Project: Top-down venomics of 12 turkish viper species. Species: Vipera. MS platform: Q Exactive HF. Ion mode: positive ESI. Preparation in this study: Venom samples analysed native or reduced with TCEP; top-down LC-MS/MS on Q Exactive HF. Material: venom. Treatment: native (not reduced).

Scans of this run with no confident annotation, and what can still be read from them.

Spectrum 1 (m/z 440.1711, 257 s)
86.097(22) 104.053(47)[C4H10NS+] 110.072(999)[C5H8N3+] 111.075(31) 138.066(54)[C6H8N3O+]
155.093(29) 167.093(44) 195.088(91)[C8H11N4O2+] 207.088(75)[C9H11N4O2+] 224.114(48)[C9H14N5O2+]
235.083(27) 252.109(193)[C10H14N5O3+] 274.093(69) 282.138(30) 292.104(23)
298.133(25) 308.118(90)[C13H18N5O2S+] 309.131(57)[C12H17N6O4+] 326.128(224)[C13H20N5O3S+] 327.132(20)
395.150(31) 440.171(24)[precursor]
-> Likely formula C17H25N7O5S ([M+H]+, ion C17H26N7O5S+). Confidence 0.79.

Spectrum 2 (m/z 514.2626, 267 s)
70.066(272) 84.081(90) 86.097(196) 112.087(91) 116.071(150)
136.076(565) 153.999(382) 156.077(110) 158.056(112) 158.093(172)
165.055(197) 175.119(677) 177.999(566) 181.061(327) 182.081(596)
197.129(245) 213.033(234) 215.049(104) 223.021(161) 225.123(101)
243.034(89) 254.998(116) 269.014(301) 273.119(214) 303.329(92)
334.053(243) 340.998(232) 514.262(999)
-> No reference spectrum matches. No confident formula. Low-mass fragments fit 158.093 C6H12N3O2+, 156.077 C6H10N3O2+, 136.076 C8H10NO+, 116.071 C5H10NO2+, 112.087 C5H10N3+, 86.097 C5H12N+, 84.081 C5H10N+, 70.066 C4H8N+.

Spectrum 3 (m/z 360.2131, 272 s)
60.056(25) 70.066(58)[C4H8N+] 72.081(23) 84.081(41)[C5H10N+] 86.097(999)[C5H12N+]
87.100(41) 110.072(54)[C5H8N3+] 112.087(21) 116.071(21) 129.102(32)
158.093(30) 159.092(85)[C10H11N2+] 175.119(235) 199.181(306)[C11H23N2O+] 200.184(23)
216.950(68) 216.952(48) 216.954(22) 216.959(30) 216.960(48)
216.961(42) 227.176(30) 247.129(48)[C10H19N2O5+] 299.150(42)[C15H23O6+ loss of CH7N3] 303.331(29)
327.145(34) 344.172(44)
-> Likely formula C16H29N3O6 ([M+H]+, ion C16H30N3O6+). Confidence 0.93.
Possible structures for C16H29N3O6 [M+H]+ (probability): Ile-Ile-Asp, CCC(C)C(N)C(=O)NC(C(=O)NC(CC(=O)O)C(=O)O)C(C)CC (0.11) | Ile-Leu-Asp, CCC(C)C(N)C(=O)NC(CC(C)C)C(=O)NC(CC(=O)O)C(=O)O (0.09) | Leu-Ile-Asp, CCC(C)C(NC(=O)C(N)CC(C)C)C(=O)NC(CC(=O)O)C(=O)O (0.08) | Leu-Leu-Asp, CC(C)CC(N)C(=O)NC(CC(C)C)C(=O)NC(CC(=O)O)C(=O)O (0.06) | not listed (0.66)

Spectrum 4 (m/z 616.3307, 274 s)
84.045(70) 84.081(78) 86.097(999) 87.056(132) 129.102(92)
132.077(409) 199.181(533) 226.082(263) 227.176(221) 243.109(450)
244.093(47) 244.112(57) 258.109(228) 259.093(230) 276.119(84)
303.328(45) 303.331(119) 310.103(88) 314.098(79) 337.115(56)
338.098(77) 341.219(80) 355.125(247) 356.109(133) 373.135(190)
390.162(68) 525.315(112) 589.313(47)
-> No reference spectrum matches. No confident formula. Low-mass fragments fit 129.102 C6H13N2O+, 87.056 C3H7N2O+, 86.097 C5H12N+, 84.081 C5H10N+, 84.045 C4H6NO+.

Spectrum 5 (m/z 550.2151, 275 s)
84.045(506)[C4H6NO+] 84.081(44)[C5H10N+] 101.071(999)[C4H9N2O+] 107.050(25) 110.072(35)
129.066(47)[C5H9N2O2+] 129.102(98)[C6H13N2O+] 130.050(134)[C5H8NO3+] 136.076(265)[C8H10NO+] 148.061(82)[C5H10NO4+]
153.066(21) 202.086(31) 213.087(37) 219.131(29) 219.133(56)
219.135(41)[C9H19N2O4+] 241.082(289)[C10H13N2O5+] 247.108(671)[C13H15N2O3+] 248.111(76) 258.109(275)[C10H16N3O5+]
259.093(221)[C10H15N2O6+] 275.103(226) 276.119(33) 280.093(22) 292.129(76)[C14H18N3O4+]
297.119(27) 303.330(25) 403.161(90)
-> Likely formula C24H31N5O10 ([M+H]+, ion C24H32N5O10+). Confidence 0.77.

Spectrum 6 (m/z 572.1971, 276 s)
70.066(92)[C4H8N+] 72.081(46)[C4H10N+] 74.061(39)[C3H8NO+] 74.097(30) 84.081(65)[C5H10N+]
86.097(39)[C5H12N+] 104.053(30) 110.072(37)[C5H8N3+] 129.102(48)[C6H13N2O+] 134.052(45)
151.048(36)[C5H8N2NaO2+] 152.032(70)[C5H7NNaO3+] 169.058(115)[C5H10N2NaO3+] 226.119(29) 269.090(46)
297.085(67) 298.088(35)[C20H12NO2+] 303.329(80) 303.332(58) 315.095(52)
397.148(268) 398.132(71) 425.143(195) 426.127(145) 443.154(865)[C19H24N4NaO7+]
444.157(99) 526.191(60)[C23H29N5NaO8+ loss of CH2O2] 572.196(999)[precursor]
-> Likely formula C24H31N5O10 ([M+Na]+, ion C24H31N5NaO10+). This ion alone may not settle the call. Confidence 0.72.

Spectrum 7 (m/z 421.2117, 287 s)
56.050(92)[C3H6N+] 72.081(343)[C4H10N+] 74.061(41)[C3H8NO+] 104.053(999)[C4H10NS+] 110.072(26)
128.107(102)[C7H14NO+] 129.102(24) 130.065(22) 155.118(26) 157.097(109)[C7H13N2O2+]
159.092(54)[C10H11N2+] 170.060(38) 173.092(71)[C7H13N2O3+] 173.129(220)[C8H17N2O2+] 183.113(166)[C9H15N2O2+]
201.123(128)[C9H17N2O3+] 205.101(180)[C8H17N2O2S+] 215.085(48)[C9H15N2O2S+] 216.102(21) 219.128(31)
221.096(291) 233.096(98)[C9H17N2O3S+]
-> Likely formula C17H32N4O6S ([M+H]+, ion C17H33N4O6S+). Confidence 0.83.

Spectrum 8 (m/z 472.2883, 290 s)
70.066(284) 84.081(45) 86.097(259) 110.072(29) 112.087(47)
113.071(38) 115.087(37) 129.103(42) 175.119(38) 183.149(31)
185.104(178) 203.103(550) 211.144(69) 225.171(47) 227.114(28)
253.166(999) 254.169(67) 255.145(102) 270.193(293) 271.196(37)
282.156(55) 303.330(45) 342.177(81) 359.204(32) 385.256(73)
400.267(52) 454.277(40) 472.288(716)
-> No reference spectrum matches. No confident formula. Low-mass fragments fit 86.097 C5H12N+, 70.066 C4H8N+.

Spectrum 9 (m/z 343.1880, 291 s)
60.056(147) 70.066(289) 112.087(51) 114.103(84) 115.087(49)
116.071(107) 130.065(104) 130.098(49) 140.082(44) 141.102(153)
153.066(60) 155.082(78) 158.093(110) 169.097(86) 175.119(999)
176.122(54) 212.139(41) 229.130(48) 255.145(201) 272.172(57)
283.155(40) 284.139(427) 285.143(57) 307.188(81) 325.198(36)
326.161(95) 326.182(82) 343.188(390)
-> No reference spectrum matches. Formula candidates: C17H23N6O2+ (80% of fragment height). If right, neutral C17H22N6O2, [M+H]+. If C17H23N6O2+: fragment formulas: 326.161 C17H20N5O2+, 284.139 C16H18N3O2+, 212.139 C10H18N3O2+, 175.119 C6H15N4O2+, 169.097 C8H13N2O2+, 158.093 C6H12N3O2+, 155.082 C7H11N2O2+, 153.066 C7H9N2O2+, 141.102 C7H13N2O+, 140.082 C6H10N3O+, 130.098 C5H12N3O+, 130.065 C9H8N+, 116.071 C5H10NO2+, 115.087 C5H11N2O+, 114.103 C5H12N3+, 112.087 C5H10N3+, 70.066 C4H8N+.

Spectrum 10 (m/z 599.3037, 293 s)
70.066(377)[C4H8N+] 86.097(351)[C5H12N+] 126.055(29) 185.092(81)[C8H13N2O3+] 187.108(762)[C8H15N2O3+]
188.111(35) 195.113(44)[C10H15N2O2+] 196.061(65)[C9H10NO4+] 213.087(117)[C9H13N2O4+] 219.133(30)
219.134(68)[C9H19N2O4+] 219.136(79)[C10H15N6+] 219.138(29) 284.161(999)[C13H22N3O4+] 285.164(78)
298.103(35) 298.140(47) 303.330(37) 316.150(31) 399.187(25)
413.203(21)
-> Best ion formula, uncertain: C26H43N6O10+. Confidence 0.54.

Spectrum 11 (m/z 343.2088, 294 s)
60.056(138) 70.066(247)[C4H8N+] 112.087(45)[C5H10N3+] 114.103(83)[C5H12N3+] 115.087(51)[C5H11N2O+]
116.071(110)[C5H10NO2+] 130.065(29) 130.098(46)[C5H12N3O+] 140.082(40) 141.102(147)[C7H13N2O+]
158.093(108)[C6H12N3O2+] 166.098(26) 169.097(99)[C8H13N2O2+] 175.119(999)[C6H15N4O2+] 176.122(50)
212.140(42)[C10H18N3O2+] 222.160(30) 229.130(49)[C9H17N4O3+] 255.145(217)[C11H19N4O3+ loss of C3H8N2O] 272.172(53)[C11H22N5O3+ loss of C3H5NO]
281.209(25) 284.139(120) 290.161(32) 307.188(85)[C14H23N6O2+ loss of 2 H2O] 325.198(40)
326.161(26) 326.182(84)[C14H24N5O4+ loss of NH3] 343.209(762)[precursor]
-> [M+H]+ of C14H26N6O4; a weak lead is alanylprolylarginine, CC(N)C(=O)N1CCCC1C(=O)NC(CCCN=C(N)N)C(=O)O or something close to it. Confidence 0.59.
Possible structures for C14H26N6O4 [M+H]+ (probability): alanylprolylarginine, CC(N)C(=O)N1CCCC1C(=O)NC(CCCN=C(N)N)C(=O)O (0.59) | not listed (0.41)

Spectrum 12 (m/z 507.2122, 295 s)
56.050(38) 70.066(40)[C4H8N+] 72.081(56)[C4H10N+] 84.045(71)[C4H6NO+] 84.081(43)[C5H10N+]
86.097(203)[C5H12N+] 104.053(243)[C4H10NS+] 110.072(107)[C5H8N3+] 120.081(42)[C8H10N+] 129.102(59)[C6H13N2O+]
134.045(230)[C4H8NO4+] 172.116(379)[C9H18NS+] 215.139(53)[C10H19N2O3+] 217.137(999)[C10H21N2OS+] 217.753(56)
217.755(179) 217.759(38) 217.760(81) 217.761(91) 217.763(55)
218.140(96) 219.080(53)[C8H15N2O3S+] 227.066(87)[C9H11N2O5+] 243.134(60)[C11H19N2O4+] 245.077(627)[C9H13N2O6+]
245.132(103)[C11H21N2O2S+] 263.088(52)[C9H15N2O7+] 303.330(63)
-> Best ion formula, uncertain: C20H35N4O9S+. Confidence 0.59.

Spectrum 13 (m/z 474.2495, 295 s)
70.066(643)[C4H8N+] 71.069(18) 104.053(65)[C4H10NS+] 112.087(97)[C5H10N3+] 115.087(121)[C5H11N2O+]
116.071(31) 130.069(37)[C6H12NS+] 140.082(187)[C6H10N3O+] 158.093(126)[C6H12N3O2+] 175.090(146)[C7H15N2OS+]
175.119(268)[C6H15N4O2+] 185.103(24) 203.085(72)[C8H15N2O2S+] 212.139(108)[C10H18N3O2+] 229.130(16)
230.150(48)[C10H20N3O3+] 254.161(20) 255.145(802)[C11H19N4O3+] 256.149(63) 272.172(177)[C11H22N5O3+]
326.182(76)[C14H24N5O4+] 343.209(30) 457.223(19) 474.249(999)[precursor]
-> Likely formula C19H35N7O5S ([M+H]+, ion C19H36N7O5S+). Confidence 0.72.
Possible structures for C19H35N7O5S [M+H]+ (probability): CSCCC(N)C(=O)NC(C)C(=O)N1CCCC1C(=O)NC(CCCNC(=N)N)C(=O)O (in silico) (0.05) | CSCCC(NC(=O)C(C)N)C(=O)N1CCCC1C(=O)NC(CCCNC(=N)N)C(=O)O (in silico) (0.04) | CC(C)C(NC(=O)C(N)CS)C(=O)N1CCCC1C(=O)NC(CCCNC(=N)N)C(=O)O (in silico) (0.03) | not listed (0.88)

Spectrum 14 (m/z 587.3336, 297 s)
70.066(241)[C4H8N+] 86.097(97)[C5H12N+] 112.087(78)[C5H10N3+] 115.087(71)[C5H11N2O+] 116.071(16)
140.082(95)[C6H10N3O+] 141.102(18) 158.093(81)[C6H12N3O2+] 169.097(33)[C8H13N2O2+] 169.134(96)[C9H17N2O+]
175.119(126)[C6H15N4O2+] 212.139(85)[C10H18N3O2+] 213.123(19) 217.137(201)[C10H21N2OS+] 219.795(23)
229.130(22) 230.150(44)[C10H20N3O3+] 245.132(215) 255.145(699)[C11H19N4O3+] 256.149(43)
272.172(121)[C11H22N5O3+] 309.156(15) 316.169(39) 326.182(169) 327.186(16)
343.209(29) 474.250(16) 587.333(999)[precursor]
-> Best ion formula, uncertain: C25H47N8O6S+. Confidence 0.57.
Possible structures for C25H46N8O6S [M+H]+ (probability): CSCCC(NC(=O)C(N)CC(C)C)C(=O)NC(C)C(=O)N1CCCC1C(=O)NC(CCCNC(=N)N)C(=O)O (in silico) (0.11) | not listed (0.89)

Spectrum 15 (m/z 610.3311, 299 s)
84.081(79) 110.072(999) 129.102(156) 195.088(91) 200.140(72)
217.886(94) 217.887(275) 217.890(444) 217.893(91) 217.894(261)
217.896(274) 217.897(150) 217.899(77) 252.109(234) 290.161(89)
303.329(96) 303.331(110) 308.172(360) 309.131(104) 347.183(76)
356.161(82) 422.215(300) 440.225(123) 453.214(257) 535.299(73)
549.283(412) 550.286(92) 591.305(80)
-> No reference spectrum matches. No confident formula. Low-mass fragments fit 129.102 C6H13N2O+, 110.072 C5H8N3+, 84.081 C5H10N+.

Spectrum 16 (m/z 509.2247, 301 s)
70.066(22) 72.081(408)[C4H10N+] 84.045(55)[C4H6NO+] 102.055(54)[C4H8NO2+] 110.072(23)
120.081(999)[C8H10N+] 121.084(48) 134.045(270)[C4H8NO4+] 181.061(32) 199.071(23)
201.123(60)[C9H17N2O3+] 219.149(859)[C13H19N2O+] 220.153(79) 227.066(107)[C9H11N2O5+] 229.118(85)[C10H17N2O4+]
245.077(660)[C9H13N2O6+] 246.080(41) 247.144(174)[C14H19N2O2+] 263.087(51)
-> Best ion formula, uncertain: C23H33N4O9+. Confidence 0.74.

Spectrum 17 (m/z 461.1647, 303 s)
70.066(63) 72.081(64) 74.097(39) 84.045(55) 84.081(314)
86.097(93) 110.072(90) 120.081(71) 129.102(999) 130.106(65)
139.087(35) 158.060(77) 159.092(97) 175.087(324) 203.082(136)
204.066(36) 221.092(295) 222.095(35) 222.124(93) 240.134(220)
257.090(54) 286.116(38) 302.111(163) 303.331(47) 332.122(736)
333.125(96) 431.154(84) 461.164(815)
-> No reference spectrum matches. Formula candidates: C25H25N4O3S+ (97% of fragment height). Low-mass fragments fit 159.092 C10H11N2+, 129.102 C6H13N2O+, 120.081 C8H10N+, 110.072 C5H8N3+, 86.097 C5H12N+, 84.081 C5H10N+, 84.045 C4H6NO+, 72.081 C4H10N+, 70.066 C4H8N+.

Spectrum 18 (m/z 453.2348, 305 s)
86.097(610)[C5H12N+] 120.066(33) 136.076(999)[C8H10NO+] 137.079(57) 159.077(196)[C6H11N2O3+]
177.087(47)[C6H13N2O4+] 207.113(28) 249.160(729)[C14H21N2O2+] 250.163(81) 272.161(36)
277.155(77)[C15H21N2O3+]
-> Best ion formula, uncertain: C21H33N4O7+. Confidence 0.69.

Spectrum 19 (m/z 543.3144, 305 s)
70.066(695)[C4H8N+] 72.081(62)[C4H10N+] 86.097(79)[C5H12N+] 157.134(53)[C8H17N2O+] 163.071(64)[C5H11N2O4+]
169.097(46)[C8H13N2O2+] 169.134(999)[C9H17N2O+] 170.137(56) 185.129(74)[C9H17N2O2+] 187.108(50)[C8H15N2O3+]
197.129(748)[C10H17N2O2+] 198.132(49) 218.047(22) 262.140(50)[C10H20N3O5+] 266.150(33)
268.166(34) 282.181(69) 284.160(127) 341.182(40) 359.192(270)[C15H27N4O6+]
360.196(30) 427.205(25) 430.230(23)
-> Best ion formula, uncertain: C24H43N6O8+. Confidence 0.57.
